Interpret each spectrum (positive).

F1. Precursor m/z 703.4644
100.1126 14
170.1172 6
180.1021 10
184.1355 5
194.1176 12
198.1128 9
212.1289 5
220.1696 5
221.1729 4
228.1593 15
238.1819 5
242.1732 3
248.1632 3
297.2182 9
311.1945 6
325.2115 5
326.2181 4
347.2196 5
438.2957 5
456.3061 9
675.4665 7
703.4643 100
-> Tentatively C#CCCCC1OC(=O)C(C(C)CC)N(C)C(=O)C2CCCN2C(=O)C(C(C)C)OC(=O)C(C(C)CC)N(C)C(=O)C(C(C)C)NC(=O)C1C or a related isomer (C38H62N4O8, [M+H]+). Class: Peptidomimetics. Estimated probability 0.52. tR 384 s.
Peaks:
- 100.1126 = C6H14N+
- 170.1172 = C9H16NO2+
- 180.1021 = C10H14NO2+
- 194.1176 = C11H16NO2+
- 198.1128 = C10H16NO3+
- 212.1289 = C11H18NO3+
- 220.1696 = C14H22NO+
- 228.1593 = C12H22NO3+
- 297.2182 = C16H29N2O3+
- 311.1945 = C16H27N2O4+
- 325.2115 = C17H29N2O4+
- 326.2181 = C14H32NO7+
- 438.2957 = C23H40N3O5+
- 456.3061 = C23H42N3O6+
- 675.4665 = C37H63N4O7+ loss of CO
- 703.4643 = C38H63N4O8+ precursor

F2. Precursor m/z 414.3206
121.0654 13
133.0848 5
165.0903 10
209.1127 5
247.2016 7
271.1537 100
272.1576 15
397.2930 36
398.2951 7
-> Tentatively CCCCCCC(C)(C)c1ccc(OCCOCCOCCOCCO)cc1 or a related isomer (C23H40O5, [M+NH4]+). Estimated probability 0.51. tR 379 s.
Structure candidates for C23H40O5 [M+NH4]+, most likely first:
- CCCCCCC(C)(C)c1ccc(OCCOCCOCCOCCO)cc1: 0.41
- something else: 0.59
Peaks:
- 121.0654 = C8H9O+
- 165.0903 = C10H13O2+
- 271.1537 = C14H23O5+
- 397.2930 = C23H41O5+ loss of NH3

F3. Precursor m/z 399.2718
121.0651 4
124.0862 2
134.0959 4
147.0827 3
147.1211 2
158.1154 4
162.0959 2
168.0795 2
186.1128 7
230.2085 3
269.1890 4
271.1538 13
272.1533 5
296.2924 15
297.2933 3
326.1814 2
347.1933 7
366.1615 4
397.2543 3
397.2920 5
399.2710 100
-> By mass alone: 134.0959 C9H12N+, 124.0862 C6H10N3+, 121.0651 C8H9O+. tR 367 s.

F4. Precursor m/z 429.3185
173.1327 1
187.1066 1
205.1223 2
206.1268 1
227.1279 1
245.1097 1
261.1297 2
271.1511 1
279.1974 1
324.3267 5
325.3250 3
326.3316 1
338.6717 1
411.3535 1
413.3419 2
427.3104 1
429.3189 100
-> Ion formula C22H46NaO6+; adduct and structure open. Another ion of the same compound would help confirm this. tR 385 s.

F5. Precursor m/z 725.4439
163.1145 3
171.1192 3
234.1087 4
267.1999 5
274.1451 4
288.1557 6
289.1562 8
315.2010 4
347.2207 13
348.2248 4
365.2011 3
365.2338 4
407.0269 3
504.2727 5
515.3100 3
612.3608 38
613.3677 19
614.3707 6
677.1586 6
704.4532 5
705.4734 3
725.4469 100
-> Tentatively C#CCCCC1OC(=O)C(C(C)CC)N(C)C(=O)C2CCCN2C(=O)C(C(C)C)OC(=O)C(C(C)CC)N(C)C(=O)C(C(C)C)NC(=O)C1C or a related isomer (C38H62N4O8, [M+Na]+). Class: Peptidomimetics. A better scan would help confirm this. Estimated probability 0.51. tR 381 s.
Structure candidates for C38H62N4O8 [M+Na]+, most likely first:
- C#CCCCC1OC(=O)C(C(C)CC)N(C)C(=O)C2CCCN2C(=O)C(C(C)C)OC(=O)C(C(C)CC)N(C)C(=O)C(C(C)C)NC(=O)C1C: 0.19
- something else: 0.81
Peaks:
- 267.1999 = C19H25N+•
- 274.1451 = C16H20NO3+
- 613.3677 = C34H54NaO8+
- 725.4469 = C38H62N4NaO8+ precursor

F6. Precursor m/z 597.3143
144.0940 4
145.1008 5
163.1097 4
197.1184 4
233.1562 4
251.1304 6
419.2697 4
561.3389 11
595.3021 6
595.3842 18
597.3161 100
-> Neutral losses: HCl to 561.3389. By mass alone: 145.1008 C11H13+. tR 383 s.

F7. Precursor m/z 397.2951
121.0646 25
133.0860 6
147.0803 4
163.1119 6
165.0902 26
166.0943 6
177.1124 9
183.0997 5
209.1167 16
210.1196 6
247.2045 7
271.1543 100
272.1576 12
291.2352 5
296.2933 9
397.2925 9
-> Tentatively CCCCCCC(C)(C)c1ccc(OCCOCCOCCOCCO)cc1 or a related isomer (C23H40O5, [M+H]+). Estimated probability 0.51. tR 384 s.
Structure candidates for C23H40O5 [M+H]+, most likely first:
- CCCCCCC(C)(C)c1ccc(OCCOCCOCCOCCO)cc1: 0.38
- CCCC(C)(CC(C)C)c1ccc(OCCOCCOCCOCCO)cc1: 0.05
- CCC(C)CCC(CC)c1ccc(OCCOCCOCCOCCO)cc1: 0.04
- something else: 0.53
Peaks:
- 121.0646 = C8H9O+
- 147.0803 = C10H11O+
- 163.1119 = C11H15O+
- 165.0902 = C10H13O2+
- 209.1167 = C12H17O3+
- 247.2045 = C17H27O+
- 271.1543 = C14H23O5+
- 397.2925 = C23H41O5+ precursor

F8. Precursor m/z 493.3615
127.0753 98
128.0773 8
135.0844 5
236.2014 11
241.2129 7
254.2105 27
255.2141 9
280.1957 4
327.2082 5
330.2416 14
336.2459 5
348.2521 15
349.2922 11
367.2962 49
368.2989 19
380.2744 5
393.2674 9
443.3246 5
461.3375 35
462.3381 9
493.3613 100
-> C28H49N2O5+; most likely C28H48N2O5 as [M+H]+. No structure assigned. Class: Carboxylic acids and derivatives. Estimated probability 0.71. tR 381 s.
Peaks:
- 127.0753 = C7H11O2+
- 236.2014 = C15H26NO+
- 254.2105 = C15H28NO2+
- 330.2416 = C21H32NO2+
- 348.2521 = C21H34NO3+
- 367.2962 = C21H39N2O3+
- 443.3246 = C27H43N2O3+ loss of CH6O2
- 461.3375 = C27H45N2O4+ loss of CH4O
- 493.3613 = C28H49N2O5+ precursor

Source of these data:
Organism: Cyanobacteria
MS platform: maXis
Project: Cyanobacteria Plate 32 33 34
